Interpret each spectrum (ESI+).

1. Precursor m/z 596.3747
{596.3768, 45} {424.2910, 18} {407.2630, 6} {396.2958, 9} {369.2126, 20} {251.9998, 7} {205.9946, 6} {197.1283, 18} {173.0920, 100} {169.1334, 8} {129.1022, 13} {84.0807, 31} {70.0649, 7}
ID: Low-mass fragments fit 173.0920 C7H13N2O3+, 169.1334 C9H17N2O+, 129.1022 C6H13N2O+, 84.0807 C5H10N+, 70.0649 C4H8N+. It comes off at 488 s.

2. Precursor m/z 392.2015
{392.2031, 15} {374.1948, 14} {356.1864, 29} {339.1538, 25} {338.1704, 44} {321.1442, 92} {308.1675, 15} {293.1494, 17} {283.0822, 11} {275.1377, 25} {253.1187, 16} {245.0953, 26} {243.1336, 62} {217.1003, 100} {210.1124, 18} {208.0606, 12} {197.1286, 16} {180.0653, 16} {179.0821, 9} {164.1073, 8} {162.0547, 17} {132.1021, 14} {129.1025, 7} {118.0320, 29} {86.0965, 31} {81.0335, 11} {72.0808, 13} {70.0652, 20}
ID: Losses from the precursor: 3 H2O to 338.1704. Low-mass fragments fit 164.1073 C10H14NO+, 132.1021 C6H14NO2+, 129.1025 C6H13N2O+, 86.0965 C5H12N+, 81.0335 C5H5O+, 72.0808 C4H10N+, 70.0652 C4H8N+. It comes off at 479 s.

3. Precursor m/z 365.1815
{348.1542, 5}[C17H22N3O5+ (loss of NH3)] {276.1340, 29}[C14H18N3O3+ (loss of C3H7NO2)] {259.1073, 13}[C14H15N2O3+] {248.1396, 4}[C13H18N3O2+] {242.0807, 6}[C14H12NO3+] {231.1124, 4}[C13H15N2O2+] {218.1132, 9}[C8H16N3O4+] {201.0871, 11}[C8H13N2O4+] {200.1033, 10}[C8H14N3O3+] {165.1022, 43}[C9H13N2O+] {120.0807, 100}[C8H10N+]
ID: Tentatively Phe-Gln-Ala, CC(NC(=O)C(CCC(N)=O)NC(=O)C(N)Cc1ccccc1)C(=O)O or a related isomer (C17H24N4O5, [M+H]+). (p = 0.68). It comes off at 493 s.
Structure candidates for C17H24N4O5 [M+H]+, most likely first: Phe-Gln-Ala, CC(NC(=O)C(CCC(N)=O)NC(=O)C(N)Cc1ccccc1)C(=O)O (0.68); none of these (0.32)

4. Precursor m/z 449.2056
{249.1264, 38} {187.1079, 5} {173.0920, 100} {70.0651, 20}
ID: Formula candidates: C18H33N4O7S+ (score 0.46, explains 97%). Low-mass fragments fit 173.0920 C7H13N2O3+, 70.0651 C4H8N+. It comes off at 492 s.

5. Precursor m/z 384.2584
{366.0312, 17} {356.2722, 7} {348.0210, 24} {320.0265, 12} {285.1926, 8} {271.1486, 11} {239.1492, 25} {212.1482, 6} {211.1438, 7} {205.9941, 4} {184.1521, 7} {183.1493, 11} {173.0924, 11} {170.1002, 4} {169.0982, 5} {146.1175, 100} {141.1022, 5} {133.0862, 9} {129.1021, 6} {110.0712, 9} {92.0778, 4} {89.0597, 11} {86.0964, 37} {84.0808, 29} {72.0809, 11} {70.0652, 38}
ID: Formula candidates: C17H38NO8+ (score 0.32, explains 56%). Low-mass fragments fit 173.0924 C7H13N2O3+, 146.1175 C7H16NO2+, 133.0862 C6H13O3+, 129.1021 C6H13N2O+, 110.0712 C5H8N3+, 89.0597 C4H9O2+, 86.0964 C5H12N+, 84.0808 C5H10N+, 72.0809 C4H10N+, 70.0652 C4H8N+. It comes off at 490 s.

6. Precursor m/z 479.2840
{251.1364, 100}[C11H20N2NaO3+] {217.1183, 13}[C9H17N2O4+] {154.0839, 5}[C6H13NNaO2+] {147.0762, 7}[C5H11N2O3+] {138.0525, 4}[C5H9NNaO2+] {129.1023, 8}[C6H13N2O+] {70.0652, 17}[C4H8N+]
ID: Best ion formula, uncertain: C22H40N4NaO6+. This scan alone may not settle the call. (p = 0.87). It comes off at 494 s.

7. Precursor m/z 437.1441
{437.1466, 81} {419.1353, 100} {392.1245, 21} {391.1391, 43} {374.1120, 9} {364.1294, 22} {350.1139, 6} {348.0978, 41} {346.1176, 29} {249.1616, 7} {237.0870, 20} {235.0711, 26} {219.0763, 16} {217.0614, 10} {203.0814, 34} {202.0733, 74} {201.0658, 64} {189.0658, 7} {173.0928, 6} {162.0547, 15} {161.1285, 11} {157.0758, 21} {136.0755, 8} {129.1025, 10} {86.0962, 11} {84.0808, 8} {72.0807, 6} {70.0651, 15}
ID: Formula candidates: C22H21N4O6+ (score 0.27, explains 97%). Losses from the precursor: CH2O2 to 391.1391. Low-mass fragments fit 161.1285 C7H17N2O2+, 157.0758 C10H9N2+, 136.0755 C8H10NO+, 129.1025 C6H13N2O+, 86.0962 C5H12N+, 84.0808 C5H10N+, 72.0807 C4H10N+, 70.0651 C4H8N+. It comes off at 479 s.

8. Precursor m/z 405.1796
{259.1107, 49}[C11H19N2O3S+] {231.1160, 100}[C10H19N2O2S+] {147.0764, 6}[C5H11N2O3+] {118.0320, 27}[C4H8NOS+] {86.0963, 5}[C5H12N+] {70.0653, 4}[C4H8N+]
ID: Best ion formula, uncertain: C16H29N4O6S+. (p = 0.83). It comes off at 478 s.

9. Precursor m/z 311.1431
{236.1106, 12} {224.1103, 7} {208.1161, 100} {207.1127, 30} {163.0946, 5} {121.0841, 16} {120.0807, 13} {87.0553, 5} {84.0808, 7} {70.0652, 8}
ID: Losses from the precursor: C2H5NO2 to 236.1106. Low-mass fragments fit 120.0807 C8H10N+, 84.0808 C5H10N+, 70.0652 C4H8N+. It comes off at 481 s.

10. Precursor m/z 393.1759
{393.1714, 6} {357.1974, 9} {309.1814, 18}[C16H25N2O4+ (loss of C2N2O2)] {304.1291, 19}[C15H18N3O4+ (loss of C3H7NO2)] {294.1811, 28}[C15H24N3O3+ (loss of C3HNO3)] {294.1448, 34}[C14H20N3O4+ (loss of C4H5NO2)] {292.1288, 7}[C14H18N3O4+] {277.1186, 7}[C14H17N2O4+] {276.1342, 26}[C14H18N3O3+] {274.1179, 9}[C14H16N3O3+] {269.0922, 27}[C15H13N2O3+] {247.1431, 17}[C14H19N2O2+] {241.0974, 6}[C14H13N2O2+] {219.1492, 71}[C13H19N2O+] {175.0866, 7}[C10H11N2O+] {147.1128, 37}[C6H15N2O2+] {147.0764, 100}[C5H11N2O3+] {130.0863, 15}[C6H12NO2+] {130.0650, 20}[C9H8N+] {130.0500, 33}[C5H8NO3+] {129.1021, 21}[C6H13N2O+] {120.0808, 59}[C8H10N+] {86.0962, 6}[C5H12N+] {84.0807, 13}[C5H10N+] {74.0600, 13}[C3H8NO+] {72.0808, 42}[C4H10N+] {70.0653, 18}[C4H8N+] {69.0337, 8}[C4H5O+]
ID: Likely formula C18H24N4O6 ([M+H]+, ion C18H25N4O6+). (p = 0.82). It comes off at 484 s.

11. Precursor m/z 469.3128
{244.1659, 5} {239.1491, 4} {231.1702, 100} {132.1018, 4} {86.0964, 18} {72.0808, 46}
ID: Low-mass fragments fit 86.0964 C5H12N+, 72.0808 C4H10N+. It comes off at 490 s.

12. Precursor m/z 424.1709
{424.1711, 5}[C19H26N3O8+ precursor] {277.1194, 57} {259.0922, 35}[C10H15N2O6+] {250.1620, 5} {249.1591, 5}[C14H21N2O2+] {249.1230, 98}[C13H17N2O3+] {241.0814, 12}[C10H13N2O5+] {186.0913, 10}[C12H12NO+] {148.0605, 13}[C5H10NO4+] {147.0763, 13}[C5H11N2O3+] {136.0758, 10}[C8H10NO+] {130.0499, 8}[C5H8NO3+] {120.0807, 100}[C8H10N+] {102.0548, 11}[C4H8NO2+] {86.0963, 7}[C5H12N+] {84.0443, 7}[C4H6NO+]
ID: Tentatively Phe-Glu-Glu, NC(Cc1ccccc1)C(=O)NC(CCC(=O)O)C(=O)NC(CCC(=O)O)C(=O)O or a related isomer (C19H25N3O8, [M+H]+). (p = 0.52). It comes off at 476 s.
Structure candidates for C19H25N3O8 [M+H]+, most likely first: Phe-Glu-Glu, NC(Cc1ccccc1)C(=O)NC(CCC(=O)O)C(=O)NC(CCC(=O)O)C(=O)O (0.35); none of these (0.65)

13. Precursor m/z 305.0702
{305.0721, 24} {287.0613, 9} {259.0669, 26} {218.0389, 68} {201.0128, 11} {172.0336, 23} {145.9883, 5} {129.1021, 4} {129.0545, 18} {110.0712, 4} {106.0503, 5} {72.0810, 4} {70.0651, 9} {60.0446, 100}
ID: Low-mass fragments fit 129.0545 C6H9O3+, 70.0651 C4H8N+, 60.0446 C2H6NO+. It comes off at 478 s.

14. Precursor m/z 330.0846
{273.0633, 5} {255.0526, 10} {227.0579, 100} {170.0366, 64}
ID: Formula candidates: C13H17ClN3O5+ (score 0.39, explains 100%). Losses from the precursor: C2H5NO2 to 255.0526. It comes off at 475 s.

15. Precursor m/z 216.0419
{216.0421, 11}[C9H11ClNO3+ precursor] {198.9754, 9} {170.0367, 100}[C8H9ClNO+ (loss of CH2O2)] {144.0655, 13}[C6H10NO3+ (loss of C3HCl)] {98.0600, 11}[C5H8NO+]
ID: Likely 3-Chlorotyrosine, NC(Cc1ccc(O)c(Cl)c1)C(=O)O (C9H10ClNO3, [M+H]+). Likely class: Carboxylic acids and derivatives. (p = 0.83). It comes off at 475 s.
Structure candidates for C9H10ClNO3 [M+H]+, most likely first: 3-Chlorotyrosine, NC(Cc1ccc(O)c(Cl)c1)C(=O)O (0.83); none of these (0.17)

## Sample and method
Sample origin: Homo sapiens
Material: vaginal fluid
Method: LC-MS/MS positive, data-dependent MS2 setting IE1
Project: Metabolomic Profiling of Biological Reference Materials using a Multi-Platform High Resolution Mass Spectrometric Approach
